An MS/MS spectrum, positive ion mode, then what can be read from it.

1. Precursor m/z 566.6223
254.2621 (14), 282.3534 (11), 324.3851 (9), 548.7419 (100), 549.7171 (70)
Reads as inorganic or metal-containing ion. (p = 0.80). tR 69.0 min.

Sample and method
Species: Homo sapiens
MS platform: LTQ Orbitrap Velos
This injection: material: Calu-3 2B4 cells; method: lipidomics, positive mode; time: 12 hours; treatment: icMERS-CoV infection
Project: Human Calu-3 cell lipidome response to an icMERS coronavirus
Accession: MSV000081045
